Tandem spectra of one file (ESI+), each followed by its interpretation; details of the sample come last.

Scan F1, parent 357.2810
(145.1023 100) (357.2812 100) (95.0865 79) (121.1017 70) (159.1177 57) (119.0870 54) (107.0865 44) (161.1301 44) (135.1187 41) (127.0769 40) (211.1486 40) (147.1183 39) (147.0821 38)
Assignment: Ion formula probably C24H37O2+. Confidence 0.72. RT 9.6 min.
Peak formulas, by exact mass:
357.2812: C24H37O2+ precursor
211.1486: C16H19+ (C8H18O2 lost)
159.1177: C12H15+ (C12H22O2 lost)
145.1023: C11H13+
121.1017: C9H13+
107.0865: C8H11+
95.0865: C7H11+

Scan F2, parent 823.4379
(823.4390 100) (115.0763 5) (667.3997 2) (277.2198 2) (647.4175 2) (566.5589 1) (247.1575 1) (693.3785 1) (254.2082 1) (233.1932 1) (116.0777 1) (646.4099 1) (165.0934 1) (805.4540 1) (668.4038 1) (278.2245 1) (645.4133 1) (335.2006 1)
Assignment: Small ions: 115.0763 C6H11O2+. RT 7.5 min.

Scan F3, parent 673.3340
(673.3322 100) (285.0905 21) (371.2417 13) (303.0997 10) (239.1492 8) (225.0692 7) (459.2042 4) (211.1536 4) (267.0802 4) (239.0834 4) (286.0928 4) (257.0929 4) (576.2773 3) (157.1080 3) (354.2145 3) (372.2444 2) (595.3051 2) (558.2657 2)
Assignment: Not annotated. RT 3.2 min.

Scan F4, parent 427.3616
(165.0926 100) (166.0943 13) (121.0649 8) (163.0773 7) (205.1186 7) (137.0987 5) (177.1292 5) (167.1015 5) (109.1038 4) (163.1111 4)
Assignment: Ion formula probably C29H47O2+. A better scan would help confirm this. RT 7.2 min.

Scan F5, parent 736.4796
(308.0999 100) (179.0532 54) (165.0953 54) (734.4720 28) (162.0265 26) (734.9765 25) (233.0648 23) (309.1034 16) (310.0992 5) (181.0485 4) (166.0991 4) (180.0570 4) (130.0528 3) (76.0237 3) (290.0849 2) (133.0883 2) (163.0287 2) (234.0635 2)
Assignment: Ion formula probably C37H68NO13+. The selected precursor is its M+2 isotope peak. Confidence 0.53. RT 8.0 min.

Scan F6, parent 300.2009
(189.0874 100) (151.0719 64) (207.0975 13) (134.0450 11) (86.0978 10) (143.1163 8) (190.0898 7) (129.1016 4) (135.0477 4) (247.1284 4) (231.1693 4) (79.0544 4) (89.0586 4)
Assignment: Composition C12H30NO7+; not identified further. A better scan would help confirm this. Some main peaks are unassigned, so the spectrum may be mixed. RT 2.3 min.

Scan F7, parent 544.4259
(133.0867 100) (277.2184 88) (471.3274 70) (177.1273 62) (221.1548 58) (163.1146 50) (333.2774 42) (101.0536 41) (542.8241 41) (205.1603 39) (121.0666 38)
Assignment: C30H58NO7+; most likely C30H54O7 as [M+NH4]+. No structure assigned. A better scan would help confirm this. Confidence 0.84. RT 7.6 min.
Peak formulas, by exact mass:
471.3274: C26H47O7+ (C4H11N lost)
277.2184: C18H29O2+
221.1548: C14H21O2+
205.1603: C14H21O+
177.1273: C12H17O+

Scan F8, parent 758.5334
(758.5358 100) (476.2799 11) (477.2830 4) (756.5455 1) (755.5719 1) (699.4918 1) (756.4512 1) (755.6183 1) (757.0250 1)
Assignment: Ranked ion formulas (unconfirmed): C41H77NO9P+ 0.13. RT 10.2 min.

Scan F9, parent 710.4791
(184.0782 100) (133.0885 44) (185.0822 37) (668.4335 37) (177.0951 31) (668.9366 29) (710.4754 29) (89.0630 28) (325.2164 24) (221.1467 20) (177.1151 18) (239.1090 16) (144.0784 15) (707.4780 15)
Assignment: Ion formula probably C36H70NO12+. The selected precursor is its M+2 isotope peak. RT 8.0 min.

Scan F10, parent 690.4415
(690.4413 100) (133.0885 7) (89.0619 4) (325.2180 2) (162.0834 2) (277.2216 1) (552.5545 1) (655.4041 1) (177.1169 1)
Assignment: Ion formula probably C35H64NO12+. Confidence 0.50. RT 8.0 min.
Chance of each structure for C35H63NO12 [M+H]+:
CCCCCCCOCCOCCOCCOCCOCCOCCOCCOCCOCCOCCOc1ccc(NC(C)=O)cc1 (22%)
CCCCCCCCC(=O)OCCOCCOCCOCCOCCOCCOCCOCCOCCOCCOc1ccc(N)cc1 (6%)
none of these (72%)
Peak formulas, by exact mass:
690.4413: C35H64NO12+ precursor
655.4041: C35H59O11+ (H2O + NH3 lost)
325.2180: C22H29O2+

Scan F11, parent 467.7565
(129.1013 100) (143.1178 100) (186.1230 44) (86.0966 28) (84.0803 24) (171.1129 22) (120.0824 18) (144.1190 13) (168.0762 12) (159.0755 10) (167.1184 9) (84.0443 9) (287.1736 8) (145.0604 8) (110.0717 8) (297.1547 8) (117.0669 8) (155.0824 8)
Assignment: Small ions: 86.0966 C5H12N+, 84.0803 C5H10N+. Commonly read as 86.0966 (leucine or isoleucine immonium), 84.0803 (lysine or pipecolate immonium), though other structures fit. RT 2.7 min.

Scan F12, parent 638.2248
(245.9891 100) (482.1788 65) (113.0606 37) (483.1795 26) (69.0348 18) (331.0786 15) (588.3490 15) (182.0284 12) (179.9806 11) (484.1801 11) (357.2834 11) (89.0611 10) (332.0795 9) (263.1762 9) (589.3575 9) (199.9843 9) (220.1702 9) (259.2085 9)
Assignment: Small ions: 113.0606 C6H9O2+, 89.0611 C4H9O2+, 69.0348 C4H5O+. RT 5.8 min.

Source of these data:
Organism: Homo sapiens
Acquired on: maXis
Preparation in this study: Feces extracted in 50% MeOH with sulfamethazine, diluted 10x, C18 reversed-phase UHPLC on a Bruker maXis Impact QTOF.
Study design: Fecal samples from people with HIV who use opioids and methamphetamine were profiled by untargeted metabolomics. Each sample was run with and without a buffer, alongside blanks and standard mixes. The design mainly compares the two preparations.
Extract: 50% methanol
Method: C18 RP-UHPLC, Bruker maXis Impact
Treatment: with buffer
Material: feces
Clinical group: HIV infection with opioid and methamphetamine addiction
Project: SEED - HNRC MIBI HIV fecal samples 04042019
